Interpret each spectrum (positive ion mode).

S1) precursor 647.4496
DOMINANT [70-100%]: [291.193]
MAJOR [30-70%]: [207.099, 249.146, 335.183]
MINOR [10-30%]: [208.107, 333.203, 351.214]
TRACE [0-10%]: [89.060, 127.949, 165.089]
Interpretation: Small ions: 89.060 C4H9O2+. Ranked ion formulas (unconfirmed): C36H64NaO8+, score 0.45. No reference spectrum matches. RT 7.0 min.

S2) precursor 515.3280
DOMINANT [70-100%]: [403.203 [C23H32O4P+]]
MAJOR [30-70%]: [291.078 [C15H16O4P+], 347.141 [C19H24O4P+], 459.266 [C27H40O4P+ (loss of C4H8)]]
MINOR [10-30%]: [57.070 [C4H9+], 197.036 [C9H10O3P+]]
TRACE [0-10%]: [50.017, 79.115, 132.156, 515.329 [C31H48O4P+ precursor]]
Interpretation: Ion C31H48O4P+, likely [M+H]+ of C31H47O4P; structure open. (p = 0.82). RT 7.1 min.

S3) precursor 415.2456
DOMINANT [70-100%]: [415.245 [C23H36NaO5+ precursor]]
MINOR [10-30%]: [95.086 [C7H11+], 109.101 [C8H13+], 309.278, 397.346]
TRACE [0-10%]: [69.070 [C5H9+], 81.070 [C6H9+], 97.101 [C7H13+], 157.101 [C12H13+], 379.339]
Interpretation: Best ion formula, uncertain: C23H36NaO5+. (p = 0.59). RT 6.8 min.

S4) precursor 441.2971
DOMINANT [70-100%]: [441.296 [C26H42NaO4+ precursor]]
MINOR [10-30%]: [109.102 [C8H13+], 137.133 [C10H17+]]
TRACE [0-10%]: [55.055 [C4H7+], 78.935, 81.070 [C6H9+], 121.101 [C9H13+], 408.731]
Interpretation: Best ion formula, uncertain: C26H42NaO4+. A better scan would help confirm this. (p = 0.69). RT 7.4 min.
Chance of each structure for C26H42O4 [M+Na]+: Maxacalcitol, C=C1C(=CC=C2CCCC3(C)C2CCC3C(C)OCCC(C)(C)O)CC(O)CC1O: 0.21; not listed: 0.79

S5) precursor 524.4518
DOMINANT [70-100%]: [89.060]
MAJOR [30-70%]: [133.086]
MINOR [10-30%]: [57.070 [C4H9+], 71.086 [C5H11+], 85.101 [C6H13+], 117.091 [C6H13O2+], 177.113, 483.345]
TRACE [0-10%]: [88.864, 517.225]
Interpretation: [M+NH4]+ of C28H58O7; a weak lead is CCCCCCCCCCCCCCCCOCCOCCOCCOCCOCCOCCO or something close to it. Class: Organooxygen compounds. (p = 0.64). RT 7.0 min.
Chance of each structure for C28H58O7 [M+NH4]+: CCCCCCCCCCCCCCCCOCCOCCOCCOCCOCCOCCO: 0.64; not listed: 0.36

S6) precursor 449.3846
DOMINANT [70-100%]: [89.060]
MAJOR [30-70%]: [133.086]
MINOR [10-30%]: [57.070 [C4H9+], 71.086 [C5H11+], 85.101 [C6H13+]]
TRACE [0-10%]: [69.070, 151.097, 177.112, 239.148 [C10H23O6+], 431.352]
Interpretation: [M+H]+ of C25H52O6; a weak lead is CCCCCCCCCCCCCCCOCCOCCOCCOCCOCCO or something close to it. (p = 0.63). RT 6.7 min.
Chance of each structure for C25H52O6 [M+H]+: CCCCCCCCCCCCCCCOCCOCCOCCOCCOCCO: 0.63; not listed: 0.37

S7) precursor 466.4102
DOMINANT [70-100%]: [89.060]
MAJOR [30-70%]: [133.086]
MINOR [10-30%]: [57.070 [C4H9+], 71.086 [C5H11+], 85.101 [C6H13+], 239.149 [C10H23O6+], 449.383 [C25H53O6+ (loss of NH3)]]
TRACE [0-10%]: [73.065 [C4H9O+], 97.101 [C7H13+], 177.112]
Interpretation: [M+NH4]+ of C25H52O6; a weak lead is CCCCCCCCCCCCCCCOCCOCCOCCOCCOCCO or something close to it. Class: Organooxygen compounds. (p = 0.55). RT 6.7 min.
Chance of each structure for C25H52O6 [M+NH4]+: CCCCCCCCCCCCCCCOCCOCCOCCOCCOCCO: 0.55; not listed: 0.45

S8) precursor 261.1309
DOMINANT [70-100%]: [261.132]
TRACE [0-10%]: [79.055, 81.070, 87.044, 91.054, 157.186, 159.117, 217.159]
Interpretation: Best ion formula, uncertain: C10H22NaO6+. This ion alone may not settle the call. RT 6.8 min.

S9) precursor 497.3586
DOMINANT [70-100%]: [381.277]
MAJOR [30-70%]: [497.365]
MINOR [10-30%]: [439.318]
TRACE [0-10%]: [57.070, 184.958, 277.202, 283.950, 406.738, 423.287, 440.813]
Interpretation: Small ions: 57.070 C4H9+. Ranked ion formulas (unconfirmed): C25H54O7P+, score 0.16. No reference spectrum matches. RT 6.8 min.

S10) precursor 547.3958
DOMINANT [70-100%]: [207.099 [C10H16NaO3+]]
MAJOR [30-70%]: [108.054]
MINOR [10-30%]: [149.093 [C8H14NaO+], 191.141 [C11H20NaO+], 235.130 [C12H20NaO3+], 250.154, 251.162 [C13H24NaO3+], 337.234 [C18H34NaO4+], 547.397 [C31H56NaO6+ precursor]]
TRACE [0-10%]: [233.151 [C13H22NaO2+]]
Interpretation: Best ion formula, uncertain: C31H56NaO6+. This ion alone may not settle the call. (p = 0.55). RT 7.2 min.

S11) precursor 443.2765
DOMINANT [70-100%]: [443.278 [C25H40NaO5+ precursor]]
MINOR [10-30%]: [95.086 [C7H11+], 207.174 [C14H23O+]]
TRACE [0-10%]: [109.101 [C8H13+], 135.117 [C10H15+], 149.133 [C11H17+], 189.164 [C14H21+], 217.196 [C16H25+], 221.191 [C15H25O+], 425.379]
Interpretation: Best ion formula, uncertain: C25H40NaO5+. (p = 0.69). RT 7.1 min.

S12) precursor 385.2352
DOMINANT [70-100%]: [385.235 [C22H34NaO4+ precursor]]
MINOR [10-30%]: [95.085 [C7H11+], 121.101 [C9H13+], 227.180 [C17H23+], 367.336]
TRACE [0-10%]: [69.070 [C5H9+], 107.086 [C8H11+], 109.101 [C8H13+], 133.101 [C10H13+], 287.125 [C15H20NaO4+ (loss of C7H14)]]
Interpretation: Ion C22H34NaO4+, likely [M+Na]+ of C22H34O4; structure open. (p = 0.78). RT 6.9 min.
Chance of each structure for C22H34O4 [M+Na]+: Diheptyl phthalate, CCCCCCCOC(=O)c1ccccc1C(=O)OCCCCCCC: 0.10; diheptyl benzene-1,4-dicarboxylate, CCCCCCCOC(=O)c1ccc(C(=O)OCCCCCCC)cc1: 0.07; Diisoheptyl phthalate, CC(C)CCCCOC(=O)c1ccccc1C(=O)OCCCCC(C)C: 0.04; not listed: 0.79

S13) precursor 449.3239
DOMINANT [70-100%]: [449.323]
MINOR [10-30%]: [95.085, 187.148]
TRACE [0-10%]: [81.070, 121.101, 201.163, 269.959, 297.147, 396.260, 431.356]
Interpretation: Small ions: 121.101 C9H13+, 95.085 C7H11+, 81.070 C6H9+. Formula: undetermined. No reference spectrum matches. RT 6.9 min.

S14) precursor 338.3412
DOMINANT [70-100%]: [338.342 [C22H44NO+ precursor]]
MAJOR [30-70%]: [57.070 [C4H9+], 69.070 [C5H9+], 71.086 [C5H11+], 81.070 [C6H9+], 83.086 [C6H11+], 95.086 [C7H11+], 97.101 [C7H13+], 135.117 [C10H15+], 321.315 [C22H41O+ (loss of NH3)]]
Interpretation: Ion C22H44NO+, likely [M+H]+ of C22H43NO; structure open. (p = 0.95). RT 7.3 min.

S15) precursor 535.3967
DOMINANT [70-100%]: [535.399 [C30H56NaO6+ precursor]]
MAJOR [30-70%]: [335.219 [C18H32NaO4+]]
MINOR [10-30%]: [195.099 [C9H16NaO3+]]
TRACE [0-10%]: [63.076, 145.939, 202.770, 383.416]
Interpretation: Best ion formula, uncertain: C30H56NaO6+. RT 6.8 min.

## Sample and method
Organism: Homo sapiens
MS platform: Q Exactive
Clinical group: Staphylococcus aureus device infection
Treatment: bacteriophage therapy with antibiotics
Time: day 9
Material: skin swab
Extract: ethanol-water (1:1)
Method: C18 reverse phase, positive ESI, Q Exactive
Project: Bacteriophage
Keywords: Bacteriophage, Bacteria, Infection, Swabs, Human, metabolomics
